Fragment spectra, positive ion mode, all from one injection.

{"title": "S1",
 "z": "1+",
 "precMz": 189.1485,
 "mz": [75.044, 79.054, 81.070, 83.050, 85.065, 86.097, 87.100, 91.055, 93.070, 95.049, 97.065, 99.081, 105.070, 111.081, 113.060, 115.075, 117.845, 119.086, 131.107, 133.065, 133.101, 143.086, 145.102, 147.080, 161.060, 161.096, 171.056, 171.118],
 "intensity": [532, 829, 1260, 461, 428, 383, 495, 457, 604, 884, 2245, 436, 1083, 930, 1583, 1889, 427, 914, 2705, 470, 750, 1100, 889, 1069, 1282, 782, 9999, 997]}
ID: Tentative composition C10H21O3+. Eluted at 278 s.

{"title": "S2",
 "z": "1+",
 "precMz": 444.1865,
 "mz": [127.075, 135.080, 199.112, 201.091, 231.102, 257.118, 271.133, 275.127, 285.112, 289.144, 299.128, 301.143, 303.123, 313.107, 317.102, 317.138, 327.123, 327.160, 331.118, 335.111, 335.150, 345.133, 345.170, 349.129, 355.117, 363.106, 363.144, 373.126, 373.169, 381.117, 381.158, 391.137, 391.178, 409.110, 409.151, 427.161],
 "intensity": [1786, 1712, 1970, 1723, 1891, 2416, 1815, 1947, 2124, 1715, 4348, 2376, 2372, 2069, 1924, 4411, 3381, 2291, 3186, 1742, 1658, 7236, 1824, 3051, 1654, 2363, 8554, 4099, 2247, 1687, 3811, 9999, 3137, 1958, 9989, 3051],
 "ann": ["C7H11O2+", "C9H11O+", "C14H15O+", "C13H13O2+", "C14H15O3+", "", "C17H19O3+", "C16H19O4+", "C17H17O4+", "C17H21O4+", "C18H19O4+", "", "C17H19O5+", "C18H17O5+", "C17H17O6+", "C18H21O5+", "C19H19O5+", "", "C18H19O6+", "", "C18H23O6+", "C19H21O6+ (CH9NO4 lost)", "", "C18H21O7+ (C2H9NO3 lost)", "", "", "C19H23O7+ (CH7NO3 lost)", "", "", "", "", "", "", "", "C20H25O9+ (H2O + NH3 lost)", "C20H27O10+ (NH3 lost)"]}
ID: Ion C20H30NO10+, likely [M+NH4]+ of C20H26O10; structure open. Eluted at 280 s.

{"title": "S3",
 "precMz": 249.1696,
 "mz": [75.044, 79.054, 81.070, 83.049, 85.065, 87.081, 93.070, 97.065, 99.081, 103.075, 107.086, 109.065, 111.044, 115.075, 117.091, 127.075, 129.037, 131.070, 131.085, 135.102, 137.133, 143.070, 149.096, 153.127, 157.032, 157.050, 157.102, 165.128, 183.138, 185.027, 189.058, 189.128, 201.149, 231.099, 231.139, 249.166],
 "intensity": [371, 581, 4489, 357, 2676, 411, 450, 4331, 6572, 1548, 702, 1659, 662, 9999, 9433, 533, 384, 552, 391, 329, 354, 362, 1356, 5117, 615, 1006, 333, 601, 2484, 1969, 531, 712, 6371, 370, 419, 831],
 "ann": ["", "C6H7+", "C6H9+", "", "C5H9O+", "C5H11O+", "C7H9+", "C6H9O+", "C6H11O+", "C5H11O2+", "C8H11+", "C7H9O+", "C6H7O2+", "C6H11O2+", "C6H13O2+", "C7H11O2+", "", "C6H11O3+", "", "", "", "", "C10H13O+", "C10H17O+ (C2H8O4 lost)", "", "", "", "C11H17O+ (CH8O4 lost)", "C11H19O2+ (CH6O3 lost)", "", "", "", "C11H21O3+ (CH4O2 lost)", "", "", ""]}
ID: Ion C12H25O5+, likely [M+H]+ of C12H24O5; structure open. Eluted at 279 s.

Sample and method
Source given for the study: environmental samples
Mass spectrometer: Q Exactive
Sample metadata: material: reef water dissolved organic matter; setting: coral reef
Title: Moorea2021 Diel PearlJam Recharge
Accession: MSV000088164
